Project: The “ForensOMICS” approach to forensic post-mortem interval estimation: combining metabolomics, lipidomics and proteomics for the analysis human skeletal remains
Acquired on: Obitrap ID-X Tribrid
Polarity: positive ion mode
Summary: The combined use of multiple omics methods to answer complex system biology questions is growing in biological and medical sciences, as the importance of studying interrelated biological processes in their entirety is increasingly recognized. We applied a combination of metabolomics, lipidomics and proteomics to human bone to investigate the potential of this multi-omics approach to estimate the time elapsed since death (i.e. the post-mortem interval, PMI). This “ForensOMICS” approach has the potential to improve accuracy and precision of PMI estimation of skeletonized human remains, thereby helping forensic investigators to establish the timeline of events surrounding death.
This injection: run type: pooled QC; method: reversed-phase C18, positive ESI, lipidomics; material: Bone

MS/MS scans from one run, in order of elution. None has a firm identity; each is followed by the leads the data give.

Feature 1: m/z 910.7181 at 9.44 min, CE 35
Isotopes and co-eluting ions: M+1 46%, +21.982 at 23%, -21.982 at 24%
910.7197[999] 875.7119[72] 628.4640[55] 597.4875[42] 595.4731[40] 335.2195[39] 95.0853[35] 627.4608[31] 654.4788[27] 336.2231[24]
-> By mass alone: 95.0853 C7H11+.

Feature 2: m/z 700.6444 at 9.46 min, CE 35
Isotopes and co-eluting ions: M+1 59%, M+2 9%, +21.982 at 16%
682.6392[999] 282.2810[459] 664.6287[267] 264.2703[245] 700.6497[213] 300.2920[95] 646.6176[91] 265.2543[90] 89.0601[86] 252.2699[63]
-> Ion formula probably C42H86NO6+. This ion alone may not settle the call.

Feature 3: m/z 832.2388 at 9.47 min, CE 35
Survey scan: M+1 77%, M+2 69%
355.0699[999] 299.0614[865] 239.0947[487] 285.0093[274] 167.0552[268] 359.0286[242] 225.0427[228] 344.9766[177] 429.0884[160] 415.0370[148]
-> Likely siloxane background ion. (p = 0.95)

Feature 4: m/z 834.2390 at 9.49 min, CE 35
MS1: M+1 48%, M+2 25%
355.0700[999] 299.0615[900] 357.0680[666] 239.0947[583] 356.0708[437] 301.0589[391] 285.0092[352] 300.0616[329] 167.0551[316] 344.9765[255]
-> No annotation.

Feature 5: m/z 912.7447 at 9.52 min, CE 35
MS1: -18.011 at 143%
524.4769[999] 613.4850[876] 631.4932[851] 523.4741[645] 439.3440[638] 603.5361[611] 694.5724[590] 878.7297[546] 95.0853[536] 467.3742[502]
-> By mass alone: 95.0853 C7H11+.

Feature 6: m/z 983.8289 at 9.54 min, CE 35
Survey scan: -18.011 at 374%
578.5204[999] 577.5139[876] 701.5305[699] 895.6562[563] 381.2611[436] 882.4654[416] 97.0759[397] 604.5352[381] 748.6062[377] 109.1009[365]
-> By mass alone: 109.1009 C8H13+, 97.0759 C5H9N2+.

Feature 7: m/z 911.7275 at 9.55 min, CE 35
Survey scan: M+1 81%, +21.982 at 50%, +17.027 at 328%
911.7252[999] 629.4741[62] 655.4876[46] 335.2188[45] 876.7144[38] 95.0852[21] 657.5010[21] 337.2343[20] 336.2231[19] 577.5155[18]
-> By mass alone: 95.0852 C7H11+.

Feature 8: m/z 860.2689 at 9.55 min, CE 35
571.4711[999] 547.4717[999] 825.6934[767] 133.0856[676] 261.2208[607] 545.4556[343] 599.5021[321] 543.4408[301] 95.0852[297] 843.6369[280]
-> By mass alone: 95.0852 C7H11+. The spectrum may be mixed.

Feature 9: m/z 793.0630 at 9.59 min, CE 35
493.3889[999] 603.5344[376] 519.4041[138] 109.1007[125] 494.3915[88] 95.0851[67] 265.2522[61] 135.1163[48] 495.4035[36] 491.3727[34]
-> By mass alone: 109.1007 C8H13+, 95.0851 C7H11+. The spectrum may be mixed.

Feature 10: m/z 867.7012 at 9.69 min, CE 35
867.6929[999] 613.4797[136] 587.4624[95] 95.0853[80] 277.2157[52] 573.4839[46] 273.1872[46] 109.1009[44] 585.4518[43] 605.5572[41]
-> By mass alone: 109.1009 C8H13+, 95.0853 C7H11+.

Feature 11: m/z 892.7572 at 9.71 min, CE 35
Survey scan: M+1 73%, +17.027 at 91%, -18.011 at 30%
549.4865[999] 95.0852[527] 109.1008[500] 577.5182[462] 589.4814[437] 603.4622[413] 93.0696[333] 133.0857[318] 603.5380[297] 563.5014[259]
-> By mass alone: 109.1008 C8H13+, 95.0852 C7H11+, 93.0696 C7H9+.

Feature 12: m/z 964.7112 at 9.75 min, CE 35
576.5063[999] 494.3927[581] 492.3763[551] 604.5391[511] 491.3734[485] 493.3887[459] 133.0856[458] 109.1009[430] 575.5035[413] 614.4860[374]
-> By mass alone: 109.1009 C8H13+. The spectrum may be mixed.

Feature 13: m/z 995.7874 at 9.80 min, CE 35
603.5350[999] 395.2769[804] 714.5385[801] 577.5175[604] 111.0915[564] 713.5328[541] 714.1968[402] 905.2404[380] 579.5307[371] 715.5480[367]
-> Ion formula probably C60H108NaO9+. This ion alone may not settle the call. (p = 0.68).
Assigned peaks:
- 603.5350 C39H71O4+
- 579.5307 C35H72NaO4+

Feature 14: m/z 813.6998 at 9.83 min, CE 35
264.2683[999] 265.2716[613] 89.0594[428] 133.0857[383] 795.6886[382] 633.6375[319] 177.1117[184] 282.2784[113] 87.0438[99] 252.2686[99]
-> [M+H]+ of HexCer 42:1;O2, C48H93NO8. What was isolated is the M+1 isotope of that ion. (p = 0.93) The spectrum may be mixed.

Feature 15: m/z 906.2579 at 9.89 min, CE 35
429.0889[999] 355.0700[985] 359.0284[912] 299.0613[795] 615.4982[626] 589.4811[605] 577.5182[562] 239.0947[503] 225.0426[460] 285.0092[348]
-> No annotation. The spectrum may be mixed.

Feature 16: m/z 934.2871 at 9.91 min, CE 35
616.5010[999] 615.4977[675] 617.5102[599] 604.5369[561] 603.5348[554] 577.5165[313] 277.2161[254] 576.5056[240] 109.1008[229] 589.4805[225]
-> By mass alone: 109.1008 C8H13+. The spectrum may be mixed.

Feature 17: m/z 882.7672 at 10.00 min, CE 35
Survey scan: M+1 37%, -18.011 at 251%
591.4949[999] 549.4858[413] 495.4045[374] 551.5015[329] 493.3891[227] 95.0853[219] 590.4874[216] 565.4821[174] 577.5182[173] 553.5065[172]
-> By mass alone: 95.0853 C7H11+.

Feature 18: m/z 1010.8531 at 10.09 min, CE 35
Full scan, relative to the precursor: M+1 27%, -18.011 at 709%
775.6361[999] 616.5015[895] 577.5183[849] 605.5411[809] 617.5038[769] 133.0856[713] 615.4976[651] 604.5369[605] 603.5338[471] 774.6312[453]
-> Unknown.

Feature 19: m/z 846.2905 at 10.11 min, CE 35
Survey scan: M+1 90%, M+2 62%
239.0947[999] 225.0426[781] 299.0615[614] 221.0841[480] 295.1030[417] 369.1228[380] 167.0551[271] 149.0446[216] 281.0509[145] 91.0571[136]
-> Unassigned.

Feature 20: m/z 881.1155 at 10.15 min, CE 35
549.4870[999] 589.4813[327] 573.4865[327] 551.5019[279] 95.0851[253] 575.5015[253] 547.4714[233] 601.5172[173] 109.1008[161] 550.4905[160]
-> By mass alone: 109.1008 C8H13+, 95.0851 C7H11+. The spectrum may be mixed.

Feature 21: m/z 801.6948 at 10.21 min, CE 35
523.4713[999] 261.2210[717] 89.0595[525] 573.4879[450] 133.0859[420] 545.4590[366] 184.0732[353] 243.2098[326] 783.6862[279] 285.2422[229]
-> By mass alone: 89.0595 C4H9O2+. Commonly read as 89.0595 (polyethylene glycol unit), though other structures fit. The spectrum may be mixed.

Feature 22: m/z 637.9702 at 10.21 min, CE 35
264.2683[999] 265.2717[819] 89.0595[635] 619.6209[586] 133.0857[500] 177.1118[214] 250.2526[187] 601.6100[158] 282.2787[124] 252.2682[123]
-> By mass alone: 89.0595 C4H9O2+. Commonly read as 89.0595 (polyethylene glycol unit), though other structures fit. The spectrum may be mixed.

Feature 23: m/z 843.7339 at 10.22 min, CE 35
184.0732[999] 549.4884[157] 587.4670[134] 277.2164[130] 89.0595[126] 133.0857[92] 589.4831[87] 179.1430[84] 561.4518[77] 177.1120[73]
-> By mass alone: 89.0595 C4H9O2+. The spectrum may be mixed.

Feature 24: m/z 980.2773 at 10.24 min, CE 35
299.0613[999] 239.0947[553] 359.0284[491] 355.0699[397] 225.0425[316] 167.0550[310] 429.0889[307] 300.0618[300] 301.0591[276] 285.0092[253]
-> Likely siloxane background ion. (p = 0.95)

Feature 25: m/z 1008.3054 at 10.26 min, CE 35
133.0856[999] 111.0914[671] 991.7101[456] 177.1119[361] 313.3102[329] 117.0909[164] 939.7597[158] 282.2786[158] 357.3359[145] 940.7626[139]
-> By mass alone: 117.0909 C6H13O2+, 111.0914 C6H11N2+. The spectrum may be mixed.

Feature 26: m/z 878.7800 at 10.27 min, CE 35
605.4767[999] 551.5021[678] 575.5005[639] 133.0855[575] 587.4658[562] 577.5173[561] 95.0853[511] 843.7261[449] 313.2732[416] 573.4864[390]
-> By mass alone: 95.0853 C7H11+. The spectrum may be mixed.

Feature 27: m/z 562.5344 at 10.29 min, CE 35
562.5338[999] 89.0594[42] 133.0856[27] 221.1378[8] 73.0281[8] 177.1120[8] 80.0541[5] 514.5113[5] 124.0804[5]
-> By mass alone: 89.0594 C4H9O2+, 73.0281 C3H5O2+. Commonly read as 89.0594 (polyethylene glycol unit), though other structures fit. The spectrum may be mixed.

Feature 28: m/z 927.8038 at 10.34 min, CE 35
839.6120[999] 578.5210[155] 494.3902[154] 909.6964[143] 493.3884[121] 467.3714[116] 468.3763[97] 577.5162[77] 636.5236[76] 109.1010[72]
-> By mass alone: 109.1010 C8H13+.

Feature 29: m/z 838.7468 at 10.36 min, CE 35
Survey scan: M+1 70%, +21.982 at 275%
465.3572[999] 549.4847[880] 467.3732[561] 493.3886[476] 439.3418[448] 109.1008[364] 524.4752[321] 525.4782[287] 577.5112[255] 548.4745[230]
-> Ion formula probably C51H100NO7+. (p = 0.59).
Assigned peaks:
- 549.4847 C35H65O4+
- 467.3732 C28H51O5+
- 439.3418 C26H47O5+
- 109.1008 C8H13+

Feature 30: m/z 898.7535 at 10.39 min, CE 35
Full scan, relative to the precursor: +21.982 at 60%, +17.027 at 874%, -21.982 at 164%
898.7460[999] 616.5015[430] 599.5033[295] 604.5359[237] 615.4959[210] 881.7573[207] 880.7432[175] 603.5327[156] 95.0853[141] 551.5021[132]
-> Precursor loses H2O to 880.7432. By mass alone: 95.0853 C7H11+.
